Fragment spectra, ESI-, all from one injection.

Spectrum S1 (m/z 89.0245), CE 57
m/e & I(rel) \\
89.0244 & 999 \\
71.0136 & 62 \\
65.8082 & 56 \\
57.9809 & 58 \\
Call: Likely formula C3H6O3 ([M-H]-, ion C3H5O3-). It comes off at 11.4 min.

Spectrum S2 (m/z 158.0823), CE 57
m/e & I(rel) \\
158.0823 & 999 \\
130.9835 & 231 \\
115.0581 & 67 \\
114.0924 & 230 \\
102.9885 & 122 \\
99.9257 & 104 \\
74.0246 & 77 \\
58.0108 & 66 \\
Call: Likely formula C7H13NO3 ([M-H]-, ion C7H12NO3-). It comes off at 11.5 min.

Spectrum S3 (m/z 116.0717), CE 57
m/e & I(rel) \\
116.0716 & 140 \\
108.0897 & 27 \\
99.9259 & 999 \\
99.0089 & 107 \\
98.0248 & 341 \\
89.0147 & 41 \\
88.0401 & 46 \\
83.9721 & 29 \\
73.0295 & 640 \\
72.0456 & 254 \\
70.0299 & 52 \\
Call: Likely formula C5H11NO2 ([M-H]-, ion C5H10NO2-). Some main peaks are unassigned, so the spectrum may be mixed. The spectrum may be mixed. It comes off at 11.3 min.

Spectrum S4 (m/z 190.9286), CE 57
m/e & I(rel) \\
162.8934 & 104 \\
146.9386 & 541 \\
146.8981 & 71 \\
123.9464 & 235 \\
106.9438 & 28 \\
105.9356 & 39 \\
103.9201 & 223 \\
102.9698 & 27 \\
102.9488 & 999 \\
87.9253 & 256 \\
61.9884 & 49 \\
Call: Likely inorganic or metal-containing ion. Confidence 0.80. It comes off at 11.1 min.

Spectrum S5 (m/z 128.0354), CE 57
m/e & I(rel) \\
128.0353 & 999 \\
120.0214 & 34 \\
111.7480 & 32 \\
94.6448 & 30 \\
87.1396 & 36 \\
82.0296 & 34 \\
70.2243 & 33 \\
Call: Ion formula probably C5H6NO3-. A better scan would help confirm this. It comes off at 11.3 min.

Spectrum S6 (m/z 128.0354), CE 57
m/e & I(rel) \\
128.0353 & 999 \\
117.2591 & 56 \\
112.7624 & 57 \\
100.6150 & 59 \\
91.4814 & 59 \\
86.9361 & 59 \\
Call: Ion formula probably C5H6NO3-. A better scan would help confirm this. It comes off at 11.6 min.

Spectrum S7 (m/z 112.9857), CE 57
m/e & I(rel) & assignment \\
88.2390 & 43 &  \\
78.4413 & 32 &  \\
78.3093 & 29 &  \\
68.9958 & 999 & CF3- (CO2 lost) \\
Call: [M-H]- of C2HF3O2; best candidate, uncertain: Trifluoroacetic acid, O=C(O)C(F)(F)F. Class: Carboxylic acids and derivatives. A better scan would help confirm this. Confidence 0.55. It comes off at 11.4 min.
Structure candidates for C2HF3O2 [M-H]-, most likely first: 0.55 Trifluoroacetic acid, O=C(O)C(F)(F)F; 0.06 2,2-difluoro-2-hydroxyacetyl fluoride, O=C(F)C(O)(F)F; 0.04 3,3,4-trifluorodioxetane, FC1OOC1(F)F; 0.35 not listed

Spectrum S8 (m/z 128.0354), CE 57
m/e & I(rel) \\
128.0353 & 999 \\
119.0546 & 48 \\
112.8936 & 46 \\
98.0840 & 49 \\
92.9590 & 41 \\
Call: Ion formula probably C5H6NO3-. It comes off at 11.2 min.

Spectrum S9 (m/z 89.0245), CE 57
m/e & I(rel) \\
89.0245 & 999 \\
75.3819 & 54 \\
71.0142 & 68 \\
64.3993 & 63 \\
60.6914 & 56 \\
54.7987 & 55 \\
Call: Composition C3H5O3-; not identified further. A better scan would help confirm this. It comes off at 11.4 min.

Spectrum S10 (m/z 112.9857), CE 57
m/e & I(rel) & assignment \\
101.3347 & 35 &  \\
99.0045 & 35 &  \\
90.6193 & 29 &  \\
68.9957 & 999 & CF3- (CO2 lost) \\
58.9794 & 34 &  \\
Call: [M-H]- of C2HF3O2, probably Trifluoroacetic acid, O=C(O)C(F)(F)F. Class: Carboxylic acids and derivatives. Confidence 0.76. It comes off at 11.1 min.
Structure candidates for C2HF3O2 [M-H]-, most likely first: 0.76 Trifluoroacetic acid, O=C(O)C(F)(F)F; 0.24 not listed

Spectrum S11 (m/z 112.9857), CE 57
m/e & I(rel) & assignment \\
112.9861 & 69 & C2F3O2- precursor \\
79.9073 & 36 &  \\
68.9958 & 999 & CF3- (CO2 lost) \\
66.9814 & 37 &  \\
Call: [M-H]- of C2HF3O2; best candidate, uncertain: Trifluoroacetic acid, O=C(O)C(F)(F)F. Class: Carboxylic acids and derivatives. Confidence 0.65. It comes off at 11.3 min.
Structure candidates for C2HF3O2 [M-H]-, most likely first: 0.65 Trifluoroacetic acid, O=C(O)C(F)(F)F; 0.06 2,2-difluoro-2-hydroxyacetyl fluoride, O=C(F)C(O)(F)F; 0.05 difluoromethyl carbonofluoridate, O=C(F)OC(F)F; 0.24 not listed

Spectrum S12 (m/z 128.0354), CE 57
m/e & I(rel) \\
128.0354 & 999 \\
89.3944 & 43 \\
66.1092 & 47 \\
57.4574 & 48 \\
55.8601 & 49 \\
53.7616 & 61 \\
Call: Ion formula probably C5H6NO3-. A better scan would help confirm this. It comes off at 11.3 min.

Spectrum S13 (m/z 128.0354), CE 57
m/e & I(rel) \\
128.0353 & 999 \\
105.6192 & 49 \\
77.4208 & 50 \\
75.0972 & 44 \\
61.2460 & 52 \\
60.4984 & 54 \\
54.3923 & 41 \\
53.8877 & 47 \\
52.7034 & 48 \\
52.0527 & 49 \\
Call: Composition C5H6NO3-; not identified further. A better scan would help confirm this. It comes off at 11.5 min.

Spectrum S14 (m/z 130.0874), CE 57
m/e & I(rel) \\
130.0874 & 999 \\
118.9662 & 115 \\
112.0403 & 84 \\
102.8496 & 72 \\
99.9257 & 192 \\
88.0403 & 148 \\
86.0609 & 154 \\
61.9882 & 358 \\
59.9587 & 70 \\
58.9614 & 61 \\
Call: Composition C6H12NO2-; not identified further. The spectrum may be mixed. It comes off at 11.3 min.

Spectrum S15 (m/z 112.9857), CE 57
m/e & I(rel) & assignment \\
68.9958 & 999 & CF3- (CO2 lost) \\
64.6657 & 30 &  \\
64.1786 & 30 &  \\
60.9244 & 37 &  \\
Call: [M-H]- of C2HF3O2; best candidate, uncertain: Trifluoroacetic acid, O=C(O)C(F)(F)F. Class: Carboxylic acids and derivatives. A better scan would help confirm this. Confidence 0.59. It comes off at 11.4 min.
Structure candidates for C2HF3O2 [M-H]-, most likely first: 0.59 Trifluoroacetic acid, O=C(O)C(F)(F)F; 0.05 2,2-difluoro-2-hydroxyacetyl fluoride, O=C(F)C(O)(F)F; 0.03 difluoromethyl carbonofluoridate, O=C(F)OC(F)F; 0.33 not listed

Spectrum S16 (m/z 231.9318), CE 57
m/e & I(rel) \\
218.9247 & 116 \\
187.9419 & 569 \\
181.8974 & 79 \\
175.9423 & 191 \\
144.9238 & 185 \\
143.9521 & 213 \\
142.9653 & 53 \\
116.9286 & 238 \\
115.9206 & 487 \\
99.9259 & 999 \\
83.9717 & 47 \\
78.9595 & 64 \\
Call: Likely inorganic or metal-containing ion. Confidence 0.80. It comes off at 11.5 min.

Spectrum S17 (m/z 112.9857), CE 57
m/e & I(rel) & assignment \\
104.2896 & 45 &  \\
79.2123 & 33 &  \\
77.5080 & 37 &  \\
68.9958 & 999 & CF3- (CO2 lost) \\
66.0554 & 37 &  \\
Call: [M-H]- of C2HF3O2; best candidate, uncertain: Trifluoroacetic acid, O=C(O)C(F)(F)F. Class: Carboxylic acids and derivatives. A better scan would help confirm this. Confidence 0.69. It comes off at 11.2 min.
Structure candidates for C2HF3O2 [M-H]-, most likely first: 0.69 Trifluoroacetic acid, O=C(O)C(F)(F)F; 0.03 2,2-difluoro-2-hydroxyacetyl fluoride, O=C(F)C(O)(F)F; 0.28 not listed

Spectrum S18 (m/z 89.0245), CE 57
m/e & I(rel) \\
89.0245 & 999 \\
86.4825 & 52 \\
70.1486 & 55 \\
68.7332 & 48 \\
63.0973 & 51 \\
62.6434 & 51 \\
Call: Ion formula probably C3H5O3-. A better scan would help confirm this. It comes off at 11.1 min.

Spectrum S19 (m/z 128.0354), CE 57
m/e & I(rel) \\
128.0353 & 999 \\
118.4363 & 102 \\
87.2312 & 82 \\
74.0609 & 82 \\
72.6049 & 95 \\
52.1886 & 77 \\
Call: Composition C5H6NO3-; not identified further. A better scan would help confirm this. It comes off at 11.4 min.

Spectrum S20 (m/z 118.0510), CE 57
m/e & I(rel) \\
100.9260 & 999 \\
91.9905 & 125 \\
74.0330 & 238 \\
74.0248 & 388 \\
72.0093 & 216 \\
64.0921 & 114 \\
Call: Mass differences fit C2H6O to 72.0093. It comes off at 11.1 min.

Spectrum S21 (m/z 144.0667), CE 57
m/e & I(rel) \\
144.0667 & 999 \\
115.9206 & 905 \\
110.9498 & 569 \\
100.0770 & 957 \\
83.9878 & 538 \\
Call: Likely formula C6H11NO3 ([M-H]-, ion C6H10NO3-). It comes off at 11.5 min.

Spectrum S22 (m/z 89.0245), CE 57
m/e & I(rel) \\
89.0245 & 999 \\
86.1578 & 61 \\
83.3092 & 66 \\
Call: Composition C3H5O3-; not identified further. A better scan would help confirm this. It comes off at 11.5 min.

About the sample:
Organism listed for the study: Eggerthella lenta
Acquired on: Thermo Q Exactive HF hybrid Orbitrap
Sample metadata: material: Bacterial culture supernatant; arg group: R; time: 56; strain: 2243; time point: TP4
Project: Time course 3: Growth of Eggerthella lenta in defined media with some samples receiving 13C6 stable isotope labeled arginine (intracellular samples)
